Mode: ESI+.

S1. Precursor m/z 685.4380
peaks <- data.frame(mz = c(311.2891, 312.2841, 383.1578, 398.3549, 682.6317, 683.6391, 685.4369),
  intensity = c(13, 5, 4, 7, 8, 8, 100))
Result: Best ion formula, uncertain: C42H63NaO4P+. This ion alone may not settle the call. Elutes at 7.8 min.

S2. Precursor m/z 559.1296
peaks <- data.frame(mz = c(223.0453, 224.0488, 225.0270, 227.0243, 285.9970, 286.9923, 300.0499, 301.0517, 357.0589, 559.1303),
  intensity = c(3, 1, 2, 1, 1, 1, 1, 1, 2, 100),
  ann = c("C14H9NS+•", NA, NA, NA, NA, NA, NA, NA, "C22H13O3S+", "C26H25ClN6NaO3S+ (precursor)"))
Result: Best ion formula, uncertain: C26H25ClN6NaO3S+. This scan alone may not settle the call. Elutes at 6.2 min.
Chance of each structure for C26H25ClN6O3S [M+Na]+: N#CCCN(C1CCCC1)S(=O)(=O)c1ccc(Nc2ncc3c(n2)-c2ccc(Cl)cc2NC(=O)C3)cc1, p=8%; [C-]#[N+]CCN(C1CCCC1)S(=O)(=O)c1ccc(Nc2ncc3c(n2)-c2ccc(Cl)cc2NC(=O)C3)cc1, p=3%; something else, p=89%

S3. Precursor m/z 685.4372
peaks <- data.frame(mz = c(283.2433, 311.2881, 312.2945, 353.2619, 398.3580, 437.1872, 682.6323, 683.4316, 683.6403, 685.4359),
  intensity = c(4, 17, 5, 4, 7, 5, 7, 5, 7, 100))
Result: The ion is C42H63NaO4P+. This ion alone may not settle the call. Elutes at 7.7 min.

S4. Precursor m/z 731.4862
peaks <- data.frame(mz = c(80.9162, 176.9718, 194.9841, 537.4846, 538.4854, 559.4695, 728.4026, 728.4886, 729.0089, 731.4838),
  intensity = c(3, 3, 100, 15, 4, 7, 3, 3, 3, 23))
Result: Candidate ion formulas, none certain: C37H73NaO10P+, score 0.09. Elutes at 6.6 min.

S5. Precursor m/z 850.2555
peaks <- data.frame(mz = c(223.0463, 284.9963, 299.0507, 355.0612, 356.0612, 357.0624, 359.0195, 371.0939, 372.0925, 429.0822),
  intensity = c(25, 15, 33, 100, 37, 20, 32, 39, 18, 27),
  ann = c(NA, "C6H7NO12+•", NA, NA, "C14H14NO10+", "C21H11NO5+•", NA, NA, "C15H18NO10+", "C21H17O10+"))
Result: Best ion formula, uncertain: C42H44NO18+. This ion alone may not settle the call. Elutes at 7.6 min.

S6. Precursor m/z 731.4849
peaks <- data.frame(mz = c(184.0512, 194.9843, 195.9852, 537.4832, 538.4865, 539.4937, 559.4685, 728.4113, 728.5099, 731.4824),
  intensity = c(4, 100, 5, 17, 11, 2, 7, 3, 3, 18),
  ann = c(NA, NA, NA, NA, NA, NA, "C34H64NaO4+", NA, NA, "C37H73NaO10P+ (precursor)"))
Result: Best ion formula, uncertain: C37H73NaO10P+. Elutes at 6.7 min.

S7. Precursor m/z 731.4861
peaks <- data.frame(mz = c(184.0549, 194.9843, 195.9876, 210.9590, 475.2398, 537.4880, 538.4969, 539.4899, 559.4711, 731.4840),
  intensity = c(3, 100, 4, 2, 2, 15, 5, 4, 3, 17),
  ann = c(NA, NA, NA, NA, NA, "C34H65O4+", NA, NA, NA, "C37H73NaO10P+ (precursor)"))
Result: Best ion formula, uncertain: C37H73NaO10P+. Elutes at 6.7 min.

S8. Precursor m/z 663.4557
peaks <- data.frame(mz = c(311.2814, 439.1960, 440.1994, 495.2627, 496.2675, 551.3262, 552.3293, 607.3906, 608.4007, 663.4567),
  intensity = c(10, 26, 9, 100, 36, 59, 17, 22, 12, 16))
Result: The ion is C42H64O4P+. This scan alone may not settle the call. Elutes at 8.4 min.

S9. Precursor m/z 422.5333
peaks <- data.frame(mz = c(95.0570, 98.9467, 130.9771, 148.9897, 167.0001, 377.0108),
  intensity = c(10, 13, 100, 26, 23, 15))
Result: Reads as inorganic or metal-containing ion. Elutes at 5.3 min.

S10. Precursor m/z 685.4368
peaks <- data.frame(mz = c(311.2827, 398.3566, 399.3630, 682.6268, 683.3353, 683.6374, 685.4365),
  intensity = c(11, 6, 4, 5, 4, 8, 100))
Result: Best ion formula, uncertain: C42H63NaO4P+. This ion alone may not settle the call. Elutes at 7.7 min.

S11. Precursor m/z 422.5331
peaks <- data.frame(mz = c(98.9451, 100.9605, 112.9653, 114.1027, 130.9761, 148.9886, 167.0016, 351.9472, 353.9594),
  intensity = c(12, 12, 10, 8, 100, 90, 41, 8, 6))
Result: Reads as inorganic or metal-containing ion. Elutes at 4.7 min.

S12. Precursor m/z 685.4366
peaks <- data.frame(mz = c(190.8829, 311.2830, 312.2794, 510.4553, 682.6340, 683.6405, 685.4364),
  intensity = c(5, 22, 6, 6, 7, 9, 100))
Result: [M+Na]+ of C42H63O4P, probably Tris(2,4-di-tert-butylphenyl)phosphate, CC(C)(C)c1ccc(OP(=O)(Oc2ccc(C(C)(C)C)cc2C(C)(C)C)Oc2ccc(C(C)(C)C)cc2C(C)(C)C)c(C(C)(C)C)c1. This ion alone may not settle the call. Elutes at 7.8 min.

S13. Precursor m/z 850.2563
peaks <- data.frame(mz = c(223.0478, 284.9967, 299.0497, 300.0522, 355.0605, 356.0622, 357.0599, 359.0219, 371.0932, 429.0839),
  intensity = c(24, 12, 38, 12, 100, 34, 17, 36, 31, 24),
  ann = c("C10H9NO5+•", "C6H7NO12+•", NA, NA, NA, NA, "C18H13O8+", NA, NA, "C24H15NO7+•"))
Result: Best ion formula, uncertain: C42H44NO18+. This ion alone may not settle the call. Elutes at 7.6 min.

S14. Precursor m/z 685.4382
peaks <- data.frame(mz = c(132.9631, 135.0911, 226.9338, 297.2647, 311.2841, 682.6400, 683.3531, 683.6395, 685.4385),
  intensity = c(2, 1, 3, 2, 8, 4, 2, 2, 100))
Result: Best ion formula, uncertain: C42H63NaO4P+. This ion alone may not settle the call. Elutes at 8.3 min.

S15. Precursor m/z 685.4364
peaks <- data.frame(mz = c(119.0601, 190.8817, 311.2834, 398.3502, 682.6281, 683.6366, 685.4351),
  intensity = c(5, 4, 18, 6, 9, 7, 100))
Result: Best ion formula, uncertain: C42H63NaO4P+. This ion alone may not settle the call. Elutes at 7.6 min.

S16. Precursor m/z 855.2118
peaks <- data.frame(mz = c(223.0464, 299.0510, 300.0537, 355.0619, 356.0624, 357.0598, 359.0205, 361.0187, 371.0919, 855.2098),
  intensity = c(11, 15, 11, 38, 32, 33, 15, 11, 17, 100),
  ann = c(NA, NA, NA, NA, NA, "C18H13O8+", NA, "C16H9O10+", "C23H15O5+", "C42H40NaO18+ (precursor)"))
Result: Best ion formula, uncertain: C42H40NaO18+. This scan alone may not settle the call. Elutes at 7.6 min.

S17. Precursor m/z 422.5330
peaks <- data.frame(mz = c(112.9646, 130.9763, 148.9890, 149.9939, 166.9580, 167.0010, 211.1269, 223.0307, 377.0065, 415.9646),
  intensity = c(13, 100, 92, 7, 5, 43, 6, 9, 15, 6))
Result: Reads as inorganic or metal-containing ion. Elutes at 4.7 min.

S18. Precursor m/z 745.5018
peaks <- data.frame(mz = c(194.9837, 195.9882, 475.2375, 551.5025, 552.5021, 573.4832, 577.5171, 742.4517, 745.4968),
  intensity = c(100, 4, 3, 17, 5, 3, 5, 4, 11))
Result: Best ion formula, uncertain: C38H75NaO10P+. Elutes at 6.5 min.

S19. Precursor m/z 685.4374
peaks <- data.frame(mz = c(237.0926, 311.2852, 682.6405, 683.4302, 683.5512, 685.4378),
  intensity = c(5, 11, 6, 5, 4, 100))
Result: The ion is C42H63NaO4P+. This ion alone may not settle the call. Elutes at 7.7 min.

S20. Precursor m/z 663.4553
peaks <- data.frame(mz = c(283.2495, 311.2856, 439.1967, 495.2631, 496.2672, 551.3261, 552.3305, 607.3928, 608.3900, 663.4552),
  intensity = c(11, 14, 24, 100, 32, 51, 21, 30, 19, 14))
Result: The ion is C42H64O4P+. This scan alone may not settle the call. Elutes at 8.5 min.

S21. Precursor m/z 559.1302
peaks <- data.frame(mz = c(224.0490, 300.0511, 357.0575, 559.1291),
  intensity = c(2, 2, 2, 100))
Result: Best ion formula, uncertain: C26H25ClN6NaO3S+. This scan alone may not settle the call. Elutes at 6.2 min.
Chance of each structure for C26H25ClN6O3S [M+Na]+: N#CCCN(C1CCCC1)S(=O)(=O)c1ccc(Nc2ncc3c(n2)-c2ccc(Cl)cc2NC(=O)C3)cc1, p=8%; [C-]#[N+]CCN(C1CCCC1)S(=O)(=O)c1ccc(Nc2ncc3c(n2)-c2ccc(Cl)cc2NC(=O)C3)cc1, p=3%; something else, p=89%

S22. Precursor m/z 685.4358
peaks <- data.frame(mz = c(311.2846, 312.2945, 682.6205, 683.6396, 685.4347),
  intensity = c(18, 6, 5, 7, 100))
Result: Best ion formula, uncertain: C42H63NaO4P+. This ion alone may not settle the call. Elutes at 7.6 min.

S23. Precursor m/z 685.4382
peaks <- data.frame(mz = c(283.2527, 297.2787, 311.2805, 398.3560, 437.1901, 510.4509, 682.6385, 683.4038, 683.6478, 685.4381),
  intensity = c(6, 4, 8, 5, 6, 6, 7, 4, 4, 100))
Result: The ion is C42H63NaO4P+. This ion alone may not settle the call. Elutes at 7.5 min.

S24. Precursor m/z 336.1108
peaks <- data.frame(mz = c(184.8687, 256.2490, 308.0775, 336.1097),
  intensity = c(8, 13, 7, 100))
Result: Best ion formula, uncertain: C17H14N5O3+. This scan alone may not settle the call. Elutes at 7.4 min.

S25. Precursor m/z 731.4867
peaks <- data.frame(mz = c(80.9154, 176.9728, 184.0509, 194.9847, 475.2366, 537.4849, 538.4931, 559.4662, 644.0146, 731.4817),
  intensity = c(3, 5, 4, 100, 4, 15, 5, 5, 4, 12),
  ann = c(NA, NA, NA, NA, NA, "C32H66NaO4+", NA, NA, NA, "C37H73NaO10P+ (precursor)"))
Result: Best ion formula, uncertain: C37H73NaO10P+. Elutes at 6.5 min.

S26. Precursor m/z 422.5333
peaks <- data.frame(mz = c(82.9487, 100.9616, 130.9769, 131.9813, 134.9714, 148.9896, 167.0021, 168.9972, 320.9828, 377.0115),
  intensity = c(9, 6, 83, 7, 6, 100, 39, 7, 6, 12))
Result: Reads as inorganic or metal-containing ion. Elutes at 4.7 min.

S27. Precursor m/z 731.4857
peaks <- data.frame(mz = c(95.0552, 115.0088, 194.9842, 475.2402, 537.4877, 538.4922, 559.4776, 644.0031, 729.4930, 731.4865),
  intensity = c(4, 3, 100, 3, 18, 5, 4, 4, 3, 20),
  ann = c(NA, NA, NA, NA, "C34H65O4+", NA, NA, NA, NA, "C37H73NaO10P+ (precursor)"))
Result: Best ion formula, uncertain: C37H73NaO10P+. Elutes at 6.6 min.

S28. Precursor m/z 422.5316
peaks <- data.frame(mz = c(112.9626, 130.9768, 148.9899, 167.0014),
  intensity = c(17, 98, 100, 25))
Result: Reads as inorganic or metal-containing ion. This scan alone may not settle the call. Elutes at 5.3 min.

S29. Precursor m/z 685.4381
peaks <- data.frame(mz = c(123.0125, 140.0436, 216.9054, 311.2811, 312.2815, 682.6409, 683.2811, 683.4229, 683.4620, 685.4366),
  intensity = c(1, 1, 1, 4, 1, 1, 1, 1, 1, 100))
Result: The ion is C42H63NaO4P+. This ion alone may not settle the call. Elutes at 8.3 min.

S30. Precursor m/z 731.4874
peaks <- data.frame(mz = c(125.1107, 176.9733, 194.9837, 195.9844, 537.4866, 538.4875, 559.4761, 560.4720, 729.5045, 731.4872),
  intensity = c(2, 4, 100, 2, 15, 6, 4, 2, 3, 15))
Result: Candidate ion formulas, none certain: C39H72O10P+, score 0.69. The first would be C39H71O10P as [M+H]+. Elutes at 6.7 min.

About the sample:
Instrument: impact HD
Run type: pooled QC
Title: Human Skin Microbiome Isolates
Repository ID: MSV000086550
